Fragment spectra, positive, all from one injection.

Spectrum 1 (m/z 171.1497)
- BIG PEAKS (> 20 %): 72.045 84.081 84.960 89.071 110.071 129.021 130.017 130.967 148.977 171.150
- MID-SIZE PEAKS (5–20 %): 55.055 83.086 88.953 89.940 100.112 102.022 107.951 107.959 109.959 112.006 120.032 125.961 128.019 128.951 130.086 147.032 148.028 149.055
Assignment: Tentative composition C9H19N2O+. A better scan would help confirm this. Some main peaks are unassigned, so the spectrum may be mixed. Eluted at 0.2 min.

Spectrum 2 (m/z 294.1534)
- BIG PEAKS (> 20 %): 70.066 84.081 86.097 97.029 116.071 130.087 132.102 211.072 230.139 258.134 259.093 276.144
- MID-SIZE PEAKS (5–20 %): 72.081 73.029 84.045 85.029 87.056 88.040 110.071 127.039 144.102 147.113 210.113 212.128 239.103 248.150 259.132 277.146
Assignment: Tentative composition C12H24NO7+. Another ion of the same compound would help confirm this. Eluted at 0.3 min.
Peaks:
  276.144 = C12H22NO6+ loss of H2O
  258.134 = C12H20NO5+ loss of 2 H2O
  248.150 = C11H22NO5+ loss of CH2O2
  230.139 = C11H20NO4+ loss of CH2O2 + H2O
  212.128 = C11H18NO3+ loss of CH6O4
  210.113 = C11H16NO3+ loss of CH8O4
  144.102 = C7H14NO2+
  132.102 = C6H14NO2+
  130.087 = C6H12NO2+
  127.039 = C6H7O3+
  116.071 = C5H10NO2+
  97.029 = C5H5O2+
  88.040 = C3H6NO2+
  86.097 = C5H12N+
  85.029 = C4H5O2+
  84.081 = C5H10N+
  84.045 = C4H6NO+
  73.029 = C3H5O2+
  72.081 = C4H10N+
  70.066 = C4H8N+

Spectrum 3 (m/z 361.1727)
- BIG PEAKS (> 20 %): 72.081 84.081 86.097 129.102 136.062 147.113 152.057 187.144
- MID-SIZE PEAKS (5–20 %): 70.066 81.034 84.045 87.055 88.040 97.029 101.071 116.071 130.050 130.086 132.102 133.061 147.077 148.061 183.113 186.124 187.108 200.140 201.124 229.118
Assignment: Ion C14H25N4O7+, likely [M+H]+ of C14H24N4O7; structure open. A better scan would help confirm this. Eluted at 0.4 min.
Peaks:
  229.118 = C10H17N2O4+
  201.124 = C9H17N2O3+
  200.140 = C9H18N3O2+
  187.144 = C9H19N2O2+
  187.108 = C8H15N2O3+
  186.124 = C8H16N3O2+
  183.113 = C9H15N2O2+
  148.061 = C5H10NO4+
  147.113 = C6H15N2O2+
  147.077 = C5H11N2O3+
  133.061 = C4H9N2O3+
  132.102 = C6H14NO2+
  130.086 = C6H12NO2+
  130.050 = C5H8NO3+
  129.102 = C6H13N2O+
  116.071 = C5H10NO2+
  101.071 = C4H9N2O+
  97.029 = C5H5O2+
  88.040 = C3H6NO2+
  87.055 = C3H7N2O+
  86.097 = C5H12N+
  84.081 = C5H10N+
  84.045 = C4H6NO+
  81.034 = C5H5O+
  72.081 = C4H10N+
  70.066 = C4H8N+

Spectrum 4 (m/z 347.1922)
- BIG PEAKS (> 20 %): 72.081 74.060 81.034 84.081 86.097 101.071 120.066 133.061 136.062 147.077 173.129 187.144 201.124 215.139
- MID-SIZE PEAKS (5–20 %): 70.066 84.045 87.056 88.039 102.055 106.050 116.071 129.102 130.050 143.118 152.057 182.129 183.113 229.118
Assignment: Ion C14H27N4O6+, likely [M+H]+ of C14H26N4O6; structure open. Eluted at 0.4 min.
Peaks:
  229.118 = C10H17N2O4+
  215.139 = C10H19N2O3+
  201.124 = C9H17N2O3+
  187.144 = C9H19N2O2+
  183.113 = C9H15N2O2+
  182.129 = C9H16N3O+
  173.129 = C8H17N2O2+
  147.077 = C5H11N2O3+
  143.118 = C7H15N2O+
  133.061 = C4H9N2O3+
  130.050 = C5H8NO3+
  129.102 = C6H13N2O+
  116.071 = C5H10NO2+
  106.050 = C3H8NO3+
  102.055 = C4H8NO2+
  101.071 = C4H9N2O+
  88.039 = C3H6NO2+
  87.056 = C3H7N2O+
  86.097 = C5H12N+
  84.081 = C5H10N+
  84.045 = C4H6NO+
  81.034 = C5H5O+
  74.060 = C3H8NO+
  72.081 = C4H10N+
  70.066 = C4H8N+

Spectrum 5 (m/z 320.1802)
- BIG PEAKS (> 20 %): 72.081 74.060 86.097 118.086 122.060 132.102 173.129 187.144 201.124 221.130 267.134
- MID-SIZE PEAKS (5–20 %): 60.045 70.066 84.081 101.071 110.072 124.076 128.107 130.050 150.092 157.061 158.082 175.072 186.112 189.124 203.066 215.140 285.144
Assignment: Tentatively Thr-Ile-Ser, CCC(C)C(NC(=O)C(N)C(C)O)C(=O)NC(CO)C(=O)O or a related isomer (C13H25N3O6, [M+H]+). Eluted at 0.4 min.
Peaks:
  285.144 = C13H21N2O5+ loss of H2O + NH3
  267.134 = C13H19N2O4+ loss of 2 H2O + NH3
  221.130 = C12H17N2O2+ loss of CH9NO4
  215.140 = C10H19N2O3+
  203.066 = C7H11N2O5+
  201.124 = C9H17N2O3+
  189.124 = C8H17N2O3+
  187.144 = C9H19N2O2+
  186.112 = C9H16NO3+
  175.072 = C6H11N2O4+
  173.129 = C8H17N2O2+
  158.082 = C7H12NO3+
  157.061 = C6H9N2O3+
  150.092 = C9H12NO+
  132.102 = C6H14NO2+
  130.050 = C5H8NO3+
  128.107 = C7H14NO+
  124.076 = C7H10NO+
  122.060 = C7H8NO+
  118.086 = C5H12NO2+
  110.072 = C5H8N3+
  101.071 = C4H9N2O+
  86.097 = C5H12N+
  84.081 = C5H10N+
  74.060 = C3H8NO+
  72.081 = C4H10N+
  70.066 = C4H8N+
  60.045 = C2H6NO+

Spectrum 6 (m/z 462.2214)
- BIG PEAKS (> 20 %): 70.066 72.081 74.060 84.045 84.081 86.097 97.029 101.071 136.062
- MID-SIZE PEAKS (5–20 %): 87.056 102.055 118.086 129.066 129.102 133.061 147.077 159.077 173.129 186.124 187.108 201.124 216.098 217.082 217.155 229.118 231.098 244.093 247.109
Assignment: Tentative composition C18H32N5O9+. Eluted at 0.4 min.
Peaks:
  247.109 = C13H15N2O3+
  244.093 = C9H14N3O5+
  231.098 = C9H15N2O5+
  229.118 = C10H17N2O4+
  217.155 = C10H21N2O3+
  217.082 = C8H13N2O5+
  216.098 = C8H14N3O4+
  201.124 = C9H17N2O3+
  187.108 = C8H15N2O3+
  186.124 = C8H16N3O2+
  173.129 = C8H17N2O2+
  159.077 = C6H11N2O3+
  147.077 = C5H11N2O3+
  136.062 = C5H6N5+
  133.061 = C4H9N2O3+
  129.102 = C6H13N2O+
  129.066 = C5H9N2O2+
  118.086 = C5H12NO2+
  102.055 = C4H8NO2+
  101.071 = C4H9N2O+
  97.029 = C5H5O2+
  87.056 = C3H7N2O+
  86.097 = C5H12N+
  84.081 = C5H10N+
  84.045 = C4H6NO+
  74.060 = C3H8NO+
  72.081 = C4H10N+
  70.066 = C4H8N+

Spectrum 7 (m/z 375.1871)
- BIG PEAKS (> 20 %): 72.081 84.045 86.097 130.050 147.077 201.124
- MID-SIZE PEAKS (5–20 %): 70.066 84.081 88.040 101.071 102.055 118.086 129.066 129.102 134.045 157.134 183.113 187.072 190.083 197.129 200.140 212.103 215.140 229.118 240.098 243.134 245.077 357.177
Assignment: Tentatively Leu-Asp-Gln, CC(C)CC(N)C(=O)NC(CC(=O)O)C(=O)NC(CCC(N)=O)C(=O)O or a related isomer (C15H26N4O7, [M+H]+). Likely class: Polypeptides. Eluted at 0.5 min.
Peaks:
  357.177 = C15H25N4O6+ loss of H2O
  245.077 = C9H13N2O6+
  243.134 = C11H19N2O4+
  240.098 = C10H14N3O4+
  229.118 = C10H17N2O4+
  215.140 = C10H19N2O3+
  212.103 = C9H14N3O3+
  201.124 = C9H17N2O3+
  200.140 = C9H18N3O2+
  197.129 = C10H17N2O2+
  190.083 = C6H12N3O4+
  187.072 = C7H11N2O4+
  183.113 = C9H15N2O2+
  157.134 = C8H17N2O+
  147.077 = C5H11N2O3+
  134.045 = C4H8NO4+
  130.050 = C5H8NO3+
  129.102 = C6H13N2O+
  129.066 = C5H9N2O2+
  118.086 = C5H12NO2+
  102.055 = C4H8NO2+
  101.071 = C4H9N2O+
  88.040 = C3H6NO2+
  86.097 = C5H12N+
  84.081 = C5H10N+
  84.045 = C4H6NO+
  72.081 = C4H10N+
  70.066 = C4H8N+
Possible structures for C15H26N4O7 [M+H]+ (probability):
  Leu-Asp-Gln, CC(C)CC(N)C(=O)NC(CC(=O)O)C(=O)NC(CCC(N)=O)C(=O)O: 16%
  something else: 84%

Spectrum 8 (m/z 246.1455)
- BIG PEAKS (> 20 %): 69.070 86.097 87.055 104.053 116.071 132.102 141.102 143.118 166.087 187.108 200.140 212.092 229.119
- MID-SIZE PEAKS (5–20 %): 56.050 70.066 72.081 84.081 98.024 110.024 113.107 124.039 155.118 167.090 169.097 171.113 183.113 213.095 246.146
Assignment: Composition C10H20N3O4+; not identified further. Likely class: Carboxylic acids and derivatives. Eluted at 0.6 min.
Peaks:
  246.146 = C10H20N3O4+ (precursor)
  229.119 = C10H17N2O4+ loss of NH3
  200.140 = C9H18N3O2+ loss of CH2O2
  187.108 = C8H15N2O3+ loss of C2H5NO
  183.113 = C9H15N2O2+ loss of CH5NO2
  171.113 = C8H15N2O2+ loss of C2H5NO2
  169.097 = C8H13N2O2+ loss of C2H7NO2
  166.087 = C9H12NO2+ loss of CH8N2O2
  155.118 = C8H15N2O+ loss of C2H5NO3
  143.118 = C7H15N2O+
  141.102 = C7H13N2O+
  132.102 = C6H14NO2+
  124.039 = C6H6NO2+
  116.071 = C5H10NO2+
  113.107 = C6H13N2+
  110.024 = C5H4NO2+
  98.024 = C4H4NO2+
  87.055 = C3H7N2O+
  86.097 = C5H12N+
  84.081 = C5H10N+
  72.081 = C4H10N+
  70.066 = C4H8N+
  69.070 = C5H9+
  56.050 = C3H6N+

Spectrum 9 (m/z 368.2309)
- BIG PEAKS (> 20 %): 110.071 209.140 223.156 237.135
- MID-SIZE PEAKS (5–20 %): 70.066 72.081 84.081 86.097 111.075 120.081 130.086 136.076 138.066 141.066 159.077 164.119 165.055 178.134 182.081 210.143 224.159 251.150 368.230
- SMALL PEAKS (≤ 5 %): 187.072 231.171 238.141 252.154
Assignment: Ion C17H30N5O4+, likely [M+H]+ of C17H29N5O4; structure open. Eluted at 0.6 min.
Peaks:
  368.230 = C17H30N5O4+ (precursor)
  251.150 = C12H19N4O2+
  237.135 = C11H17N4O2+
  223.156 = C11H19N4O+
  209.140 = C10H17N4O+
  182.081 = C9H12NO3+
  178.134 = C10H16N3+
  165.055 = C9H9O3+
  164.119 = C9H14N3+
  159.077 = C6H11N2O3+
  141.066 = C6H9N2O2+
  138.066 = C6H8N3O+
  136.076 = C8H10NO+
  130.086 = C6H12NO2+
  110.071 = C5H8N3+
  86.097 = C5H12N+
  84.081 = C5H10N+
  72.081 = C4H10N+
  70.066 = C4H8N+
Possible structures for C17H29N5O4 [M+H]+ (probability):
  CCC(C)C(NC(=O)C(NC(=O)C(N)Cc1cnc[nH]1)C(C)C)C(=O)O: 17%
  CC(C)CC(NC(=O)C(NC(=O)C(N)Cc1cnc[nH]1)C(C)C)C(=O)O: 6%
  something else: 77%

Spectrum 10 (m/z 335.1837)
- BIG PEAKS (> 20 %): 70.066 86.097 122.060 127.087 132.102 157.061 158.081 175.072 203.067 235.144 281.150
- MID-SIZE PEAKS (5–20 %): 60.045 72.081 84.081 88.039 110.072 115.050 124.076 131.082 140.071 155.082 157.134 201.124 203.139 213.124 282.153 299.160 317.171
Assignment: Tentative composition C14H27N2O7+. Eluted at 0.7 min.
Peaks:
  317.171 = C14H25N2O6+ loss of H2O
  299.160 = C14H23N2O5+ loss of 2 H2O
  281.150 = C14H21N2O4+ loss of 3 H2O
  235.144 = C13H19N2O2+
  213.124 = C10H17N2O3+
  203.139 = C9H19N2O3+
  203.067 = C7H11N2O5+
  201.124 = C9H17N2O3+
  175.072 = C6H11N2O4+
  158.081 = C7H12NO3+
  157.134 = C8H17N2O+
  157.061 = C6H9N2O3+
  155.082 = C7H11N2O2+
  140.071 = C7H10NO2+
  132.102 = C6H14NO2+
  131.082 = C5H11N2O2+
  127.087 = C6H11N2O+
  124.076 = C7H10NO+
  122.060 = C7H8NO+
  115.050 = C4H7N2O2+
  88.039 = C3H6NO2+
  86.097 = C5H12N+
  84.081 = C5H10N+
  72.081 = C4H10N+
  70.066 = C4H8N+
  60.045 = C2H6NO+

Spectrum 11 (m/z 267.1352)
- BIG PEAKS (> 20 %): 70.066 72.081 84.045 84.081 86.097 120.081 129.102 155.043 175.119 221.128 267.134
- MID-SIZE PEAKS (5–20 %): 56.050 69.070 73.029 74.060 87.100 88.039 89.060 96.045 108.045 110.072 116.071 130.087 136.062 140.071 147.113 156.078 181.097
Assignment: Tentative composition C13H19N2O4+. Eluted at 0.7 min.
Peaks:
  267.134 = C13H19N2O4+ (precursor)
  221.128 = C12H17N2O2+ loss of CH2O2
  181.097 = C9H13N2O2+ loss of C4H6O2
  147.113 = C6H15N2O2+
  140.071 = C7H10NO2+
  130.087 = C6H12NO2+
  129.102 = C6H13N2O+
  116.071 = C5H10NO2+
  108.045 = C6H6NO+
  96.045 = C5H6NO+
  89.060 = C4H9O2+
  88.039 = C3H6NO2+
  86.097 = C5H12N+
  84.081 = C5H10N+
  84.045 = C4H6NO+
  74.060 = C3H8NO+
  73.029 = C3H5O2+
  72.081 = C4H10N+
  70.066 = C4H8N+
  69.070 = C5H9+
  56.050 = C3H6N+

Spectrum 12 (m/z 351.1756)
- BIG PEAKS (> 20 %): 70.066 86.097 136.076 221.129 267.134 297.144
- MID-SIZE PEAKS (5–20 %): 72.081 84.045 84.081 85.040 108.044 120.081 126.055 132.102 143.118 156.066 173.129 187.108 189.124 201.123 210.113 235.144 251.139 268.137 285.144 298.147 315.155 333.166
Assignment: Ion C14H27N2O8+, likely [M+H]+ of C14H26N2O8; structure open. Likely class: Carboxylic acids and derivatives. Eluted at 0.7 min.
Peaks:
  333.166 = C14H25N2O7+ loss of H2O
  315.155 = C14H23N2O6+ loss of 2 H2O
  297.144 = C14H21N2O5+ loss of 3 H2O
  285.144 = C13H21N2O5+ loss of CH6O3
  267.134 = C13H19N2O4+ loss of CH8O4
  251.139 = C13H19N2O3+
  235.144 = C13H19N2O2+
  221.129 = C12H17N2O2+
  210.113 = C11H16NO3+
  201.123 = C9H17N2O3+
  189.124 = C8H17N2O3+
  187.108 = C8H15N2O3+
  173.129 = C8H17N2O2+
  156.066 = C7H10NO3+
  143.118 = C7H15N2O+
  136.076 = C8H10NO+
  132.102 = C6H14NO2+
  126.055 = C6H8NO2+
  108.044 = C6H6NO+
  86.097 = C5H12N+
  85.040 = C3H5N2O+
  84.081 = C5H10N+
  84.045 = C4H6NO+
  72.081 = C4H10N+
  70.066 = C4H8N+
Possible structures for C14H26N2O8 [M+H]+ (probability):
  CC(C)CC(NC(=O)CNCC(=O)C(O)C(O)C(O)CO)C(=O)O (in silico): 10%
  CCC(C)C(NC(=O)CNCC(=O)C(O)C(O)C(O)CO)C(=O)O (in silico): 3%
  something else: 87%

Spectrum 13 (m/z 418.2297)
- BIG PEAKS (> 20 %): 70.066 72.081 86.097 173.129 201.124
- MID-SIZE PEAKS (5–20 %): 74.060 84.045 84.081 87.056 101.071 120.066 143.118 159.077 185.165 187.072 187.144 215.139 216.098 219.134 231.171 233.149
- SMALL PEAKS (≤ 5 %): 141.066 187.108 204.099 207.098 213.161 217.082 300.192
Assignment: Small ions: 159.077 C6H11N2O3+, 101.071 C4H9N2O+, 87.056 C3H7N2O+, 86.097 C5H12N+, 84.081 C5H10N+, 84.045 C4H6NO+, 74.060 C3H8NO+, 72.081 C4H10N+, 70.066 C4H8N+. Possible markers: 86.097 (leucine or isoleucine immonium), 70.066 (proline immonium). Candidate ion formulas, none certain: C17H32N5O7+ (score 0.10, explains 100%). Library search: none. Eluted at 0.7 min.

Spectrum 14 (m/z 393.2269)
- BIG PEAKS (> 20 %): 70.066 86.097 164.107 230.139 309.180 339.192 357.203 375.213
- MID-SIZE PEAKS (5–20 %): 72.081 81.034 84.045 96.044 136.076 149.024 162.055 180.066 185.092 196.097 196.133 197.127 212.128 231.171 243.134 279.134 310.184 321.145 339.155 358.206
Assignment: Small ions: 86.097 C5H12N+, 84.045 C4H6NO+, 81.034 C5H5O+, 72.081 C4H10N+, 70.066 C4H8N+. Possible markers: 86.097 (leucine or isoleucine immonium), 70.066 (proline immonium). No confident formula. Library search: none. Eluted at 0.8 min.

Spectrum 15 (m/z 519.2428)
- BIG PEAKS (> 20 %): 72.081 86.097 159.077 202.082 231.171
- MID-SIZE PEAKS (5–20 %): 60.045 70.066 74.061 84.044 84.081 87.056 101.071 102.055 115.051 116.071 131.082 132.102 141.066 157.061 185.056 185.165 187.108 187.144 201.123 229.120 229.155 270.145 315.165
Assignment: Small ions: 159.077 C6H11N2O3+, 157.061 C6H9N2O3+, 141.066 C6H9N2O2+, 116.071 C5H10NO2+, 102.055 C4H8NO2+, 101.071 C4H9N2O+, 87.056 C3H7N2O+, 86.097 C5H12N+, 84.081 C5H10N+, 84.044 C4H6NO+, 74.061 C3H8NO+, 72.081 C4H10N+, 70.066 C4H8N+, 60.045 C2H6NO+. Possible markers: 86.097 (leucine or isoleucine immonium), 70.066 (proline immonium). No confident formula. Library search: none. Eluted at 0.8 min.

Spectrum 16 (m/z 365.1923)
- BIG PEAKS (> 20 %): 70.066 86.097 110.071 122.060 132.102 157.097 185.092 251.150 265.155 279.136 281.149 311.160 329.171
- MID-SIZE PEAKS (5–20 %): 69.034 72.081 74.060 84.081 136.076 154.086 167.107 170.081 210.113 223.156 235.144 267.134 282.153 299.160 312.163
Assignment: Ion C15H29N2O8+, likely [M+H]+ of C15H28N2O8; structure open. Eluted at 0.8 min.
Peaks:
  329.171 = C15H25N2O6+ loss of 2 H2O
  311.160 = C15H23N2O5+ loss of 3 H2O
  299.160 = C14H23N2O5+ loss of CH6O3
  281.149 = C14H21N2O4+ loss of CH8O4
  279.136 = C14H19N2O4+ loss of CH10O4
  267.134 = C13H19N2O4+ loss of C2H10O4
  265.155 = C14H21N2O3+
  251.150 = C11H23O6+
  235.144 = C13H19N2O2+
  223.156 = C13H21NO2+•
  185.092 = C8H13N2O3+
  170.081 = C8H12NO3+
  167.107 = C10H15O2+
  157.097 = C7H13N2O2+
  154.086 = C8H12NO2+
  136.076 = C8H10NO+
  132.102 = C6H14NO2+
  122.060 = C7H8NO+
  86.097 = C5H12N+
  84.081 = C5H10N+
  74.060 = C3H8NO+
  72.081 = C4H10N+
  70.066 = C4H8N+
  69.034 = C4H5O+

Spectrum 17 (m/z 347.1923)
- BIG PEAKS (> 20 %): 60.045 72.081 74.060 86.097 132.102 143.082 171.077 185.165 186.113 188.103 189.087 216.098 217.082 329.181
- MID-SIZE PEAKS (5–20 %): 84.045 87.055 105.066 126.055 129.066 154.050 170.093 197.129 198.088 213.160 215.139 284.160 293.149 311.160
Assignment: Tentatively Ser-Gln-Ile, CCC(C)C(NC(=O)C(CCC(N)=O)NC(=O)C(N)CO)C(=O)O or a related isomer (C14H26N4O6, [M+H]+). Eluted at 0.8 min.
Peaks:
  329.181 = C14H25N4O5+ loss of H2O
  284.160 = C13H22N3O4+ loss of CH5NO2
  217.082 = C8H13N2O5+
  216.098 = C8H14N3O4+
  215.139 = C10H19N2O3+
  213.160 = C11H21N2O2+
  198.088 = C8H12N3O3+
  197.129 = C10H17N2O2+
  189.087 = C7H13N2O4+
  188.103 = C7H14N3O3+
  186.113 = C9H16NO3+
  185.165 = C10H21N2O+
  171.077 = C7H11N2O3+
  170.093 = C7H12N3O2+
  154.050 = C7H8NO3+
  143.082 = C6H11N2O2+
  132.102 = C6H14NO2+
  129.066 = C5H9N2O2+
  126.055 = C6H8NO2+
  105.066 = C3H9N2O2+
  87.055 = C3H7N2O+
  86.097 = C5H12N+
  84.045 = C4H6NO+
  74.060 = C3H8NO+
  72.081 = C4H10N+
  60.045 = C2H6NO+
Possible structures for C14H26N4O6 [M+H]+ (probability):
  Ser-Gln-Ile, CCC(C)C(NC(=O)C(CCC(N)=O)NC(=O)C(N)CO)C(=O)O: 12%
  Gln-Ser-Ile, CCC(C)C(NC(=O)C(CO)NC(=O)C(N)CCC(N)=O)C(=O)O: 5%
  Ser-Gln-Leu, CC(C)CC(NC(=O)C(CCC(N)=O)NC(=O)C(N)CO)C(=O)O: 4%
  Gln-Ser-Leu, CC(C)CC(NC(=O)C(CO)NC(=O)C(N)CCC(N)=O)C(=O)O: 3%
  something else: 76%

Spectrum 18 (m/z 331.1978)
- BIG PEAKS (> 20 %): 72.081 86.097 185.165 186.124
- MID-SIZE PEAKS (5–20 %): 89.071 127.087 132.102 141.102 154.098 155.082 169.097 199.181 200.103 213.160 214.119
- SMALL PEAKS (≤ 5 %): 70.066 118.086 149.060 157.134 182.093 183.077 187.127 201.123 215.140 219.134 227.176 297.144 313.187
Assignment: Tentatively Asn-Val-Val, CC(C)C(NC(=O)C(NC(=O)C(N)CC(N)=O)C(C)C)C(=O)O or a related isomer (C14H26N4O5, [M+H]+). Likely class: Polypeptides. Eluted at 0.8 min.
Peaks:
  215.140 = C10H19N2O3+
  214.119 = C9H16N3O3+
  213.160 = C11H21N2O2+
  200.103 = C8H14N3O3+
  199.181 = C11H23N2O+
  186.124 = C8H16N3O2+
  185.165 = C10H21N2O+
  169.097 = C8H13N2O2+
  157.134 = C8H17N2O+
  155.082 = C7H11N2O2+
  154.098 = C7H12N3O+
  149.060 = C9H9O2+
  141.102 = C7H13N2O+
  132.102 = C6H14NO2+
  127.087 = C6H11N2O+
  118.086 = C5H12NO2+
  89.071 = C3H9N2O+
  86.097 = C5H12N+
  72.081 = C4H10N+
Possible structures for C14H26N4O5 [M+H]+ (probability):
  Asn-Val-Val, CC(C)C(NC(=O)C(NC(=O)C(N)CC(N)=O)C(C)C)C(=O)O: 37%
  something else: 63%

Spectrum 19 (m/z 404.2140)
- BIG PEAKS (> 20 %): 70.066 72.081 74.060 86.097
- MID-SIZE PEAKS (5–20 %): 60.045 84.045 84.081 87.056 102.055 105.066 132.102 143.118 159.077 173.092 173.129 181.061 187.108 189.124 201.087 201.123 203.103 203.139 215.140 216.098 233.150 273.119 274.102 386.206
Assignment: Small ions: 143.118 C7H15N2O+, 105.066 C3H9N2O2+, 102.055 C4H8NO2+, 87.056 C3H7N2O+, 86.097 C5H12N+, 84.081 C5H10N+, 84.045 C4H6NO+, 74.060 C3H8NO+, 72.081 C4H10N+, 70.066 C4H8N+, 60.045 C2H6NO+. Possible markers: 86.097 (leucine or isoleucine immonium), 70.066 (proline immonium). Candidate ion formulas, none certain: C16H30N5O7+ (score 0.34, explains 100%). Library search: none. Eluted at 0.9 min.

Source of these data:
Species: Mus musculus
Mass spectrometer: QExactive
Study design: Male DBA/2J mice were treated chronically with paroxetine, an SSRI antidepressant, or vehicle for two weeks. Fecal pellets were collected after 1 and 2 weeks to test how the drug changes the fecal metabolome, especially bile acids.
Strain: DBA/2J
Material: feces
Time: 2 weeks
Project: Mouse Paroxetine administration
Tags: fecal metabolome, paroxetine, mouse
